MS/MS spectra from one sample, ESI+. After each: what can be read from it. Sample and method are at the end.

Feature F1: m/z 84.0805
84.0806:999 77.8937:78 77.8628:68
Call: Composition C5H10N+; not identified further. Another ion of the same compound would help confirm this. Observed at 290 s.

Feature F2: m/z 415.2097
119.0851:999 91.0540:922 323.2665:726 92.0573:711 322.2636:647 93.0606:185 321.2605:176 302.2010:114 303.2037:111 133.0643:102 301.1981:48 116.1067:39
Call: Tentatively Dimethyldibenzylidene sorbitol, Cc1ccc(C2OC3COC(c4ccc(C)c(C)c4)OC3C(C(O)CO)O2)cc1C or a related isomer (C24H30O6, [M+H]+). Observed at 290 s.

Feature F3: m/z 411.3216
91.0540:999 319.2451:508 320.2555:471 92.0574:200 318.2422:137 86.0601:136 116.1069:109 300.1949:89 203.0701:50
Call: Tentative composition C23H43N2O4+. This scan alone may not settle the call. (p = 0.78). Observed at 296 s.
Assigned peaks: m/z 318.2422 C20H32NO2+ (loss of C3H11NO2); m/z 203.0701 C12H11O3+; m/z 116.1069 C6H14NO+; m/z 91.0540 C7H7+; m/z 86.0601 C4H8NO+

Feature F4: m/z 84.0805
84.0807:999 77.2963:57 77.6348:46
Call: Tentative composition C5H10N+. This scan alone may not settle the call. Observed at 297 s.

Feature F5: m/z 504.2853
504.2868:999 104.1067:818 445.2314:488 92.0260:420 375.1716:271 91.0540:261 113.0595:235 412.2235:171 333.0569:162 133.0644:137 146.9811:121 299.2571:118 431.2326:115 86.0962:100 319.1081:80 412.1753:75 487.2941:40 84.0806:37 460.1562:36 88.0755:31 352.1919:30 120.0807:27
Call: Small ions: 113.0595 C6H9O2+, 104.1067 C5H14NO+, 91.0540 C7H7+, 86.0962 C5H12N+. Often a marker: 104.1067 (choline), 91.0540 (benzyl or tropylium); isomers are possible. Observed at 285 s.

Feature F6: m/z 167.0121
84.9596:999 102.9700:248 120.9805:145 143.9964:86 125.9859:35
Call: Reads as inorganic or metal-containing ion. (p = 0.80). Observed at 307 s.

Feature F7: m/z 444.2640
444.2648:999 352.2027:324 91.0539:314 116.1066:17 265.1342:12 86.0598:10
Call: Small ions: 116.1066 C6H14NO+, 91.0539 C7H7+. Often a marker: 91.0539 (benzyl or tropylium); isomers are possible. Tentative formulas, best first: C26H39NO3P+ 0.23; C27H39ClNO2+ 0.09. Observed at 298 s.

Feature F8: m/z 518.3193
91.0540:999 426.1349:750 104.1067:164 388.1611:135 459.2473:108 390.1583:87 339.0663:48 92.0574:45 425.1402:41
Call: A weak lead: LPC 16:0, C24H50NO7P, [M+Na]+. This scan alone may not settle the call. (p = 0.68). Observed at 303 s.
Assigned peaks: m/z 459.2473 C21H41NaO7P+ (loss of C3H9N); m/z 104.1067 C5H14NO+; m/z 91.0540 C7H7+

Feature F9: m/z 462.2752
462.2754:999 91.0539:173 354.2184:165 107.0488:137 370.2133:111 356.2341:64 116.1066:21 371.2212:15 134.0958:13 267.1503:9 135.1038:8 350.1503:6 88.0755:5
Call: Small ions: 134.0958 C9H12N+, 116.1066 C6H14NO+, 107.0488 C7H7O+, 91.0539 C7H7+. Often a marker: 91.0539 (benzyl or tropylium); isomers are possible. Tentative formulas, best first: C26H41NO4P+ 0.37. Observed at 288 s.

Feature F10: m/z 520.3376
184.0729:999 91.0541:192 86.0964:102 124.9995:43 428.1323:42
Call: Probably LPC 18:2, C26H50NO7P, as [M+H]+. (p = 0.81). Observed at 287 s.
Assigned peaks: m/z 184.0729 C5H15NO4P+; m/z 124.9995 C2H6O4P+; m/z 91.0541 C7H7+; m/z 86.0964 C5H12N+

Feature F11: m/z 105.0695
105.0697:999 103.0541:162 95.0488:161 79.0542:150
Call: Composition C8H9+; not identified further. Observed at 287 s.

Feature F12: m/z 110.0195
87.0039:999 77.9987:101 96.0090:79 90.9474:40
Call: Probably not a sample metabolite as such: magnesium adduct ion, MgC2H4N3O+. This scan alone may not settle the call. (p = 0.90). Observed at 284 s.

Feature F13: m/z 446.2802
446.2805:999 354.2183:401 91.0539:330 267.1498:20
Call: Tentatively Strepthonium A, CC(C)(C)CC(C)(C)c1ccc(OCCOCC[N+](C)(C)Cc2ccccc2)c(Cl)c1 (C27H41ClNO2, [M]+). Likely class: Benzene and substituted derivatives. (p = 0.65). Observed at 306 s.
Assigned peaks: m/z 446.2805 C27H41ClNO2+ precursor; m/z 354.2183 C20H33ClNO2+ (loss of C7H8); m/z 267.1498 C16H24ClO+; m/z 91.0539 C7H7+
Candidates for C27H41ClNO2 [M]+, with the chance of each: Strepthonium A, CC(C)(C)CC(C)(C)c1ccc(OCCOCC[N+](C)(C)Cc2ccccc2)c(Cl)c1, p=0.65; something else, p=0.35

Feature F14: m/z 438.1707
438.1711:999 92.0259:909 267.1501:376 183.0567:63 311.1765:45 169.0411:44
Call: No annotation. Observed at 291 s.

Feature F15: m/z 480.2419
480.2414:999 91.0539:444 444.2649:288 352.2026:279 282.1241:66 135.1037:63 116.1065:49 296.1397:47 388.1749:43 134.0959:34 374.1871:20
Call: Mass differences fit HCl to 444.2649. Small ions: 134.0959 C9H12N+, 116.1065 C6H14NO+, 91.0539 C7H7+. Often a marker: 91.0539 (benzyl or tropylium); isomers are possible. Observed at 298 s.

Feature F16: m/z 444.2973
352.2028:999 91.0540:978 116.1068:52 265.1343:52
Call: Small ions: 116.1068 C6H14NO+, 91.0540 C7H7+. Often a marker: 91.0540 (benzyl or tropylium); isomers are possible. Observed at 308 s.

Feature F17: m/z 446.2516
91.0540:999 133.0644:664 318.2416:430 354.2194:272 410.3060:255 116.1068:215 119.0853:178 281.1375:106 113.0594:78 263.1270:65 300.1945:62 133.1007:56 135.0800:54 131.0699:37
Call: Composition C25H36NO6+; not identified further. Likely class: Benzene and substituted derivatives. This scan alone may not settle the call. (p = 0.95). Observed at 288 s.
Assigned peaks: m/z 354.2194 C23H30O3+•; m/z 318.2416 C20H32NO2+; m/z 300.1945 C19H26NO2+; m/z 281.1375 C15H21O5+; m/z 263.1270 C15H19O4+; m/z 135.0800 C9H11O+; m/z 133.1007 C10H13+; m/z 133.0644 C9H9O+; m/z 119.0853 C9H11+; m/z 113.0594 C6H9O2+; m/z 91.0540 C7H7+

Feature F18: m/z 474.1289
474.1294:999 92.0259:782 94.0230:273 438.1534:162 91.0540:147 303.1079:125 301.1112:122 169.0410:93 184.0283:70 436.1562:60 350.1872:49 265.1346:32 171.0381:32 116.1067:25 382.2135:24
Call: Mass differences fit HCl to 438.1534. Small ions: 91.0540 C7H7+. Often a marker: 91.0540 (benzyl or tropylium); isomers are possible. Observed at 288 s.

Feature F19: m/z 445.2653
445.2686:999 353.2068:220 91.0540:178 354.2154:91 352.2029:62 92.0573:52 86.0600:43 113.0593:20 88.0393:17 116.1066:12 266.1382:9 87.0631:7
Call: Small ions: 116.1066 C6H14NO+, 113.0593 C6H9O2+, 91.0540 C7H7+, 88.0393 C3H6NO2+, 86.0600 C4H8NO+. Often a marker: 91.0540 (benzyl or tropylium); isomers are possible. Tentative formulas, best first: C23H38N2NaO5+ 0.15. Observed at 299 s.

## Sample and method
Organism: Homo sapiens
Acquired on: Q Exactive
Sample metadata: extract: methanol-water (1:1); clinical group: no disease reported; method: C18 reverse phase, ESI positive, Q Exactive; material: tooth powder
Dataset: phase2 1000 teeth
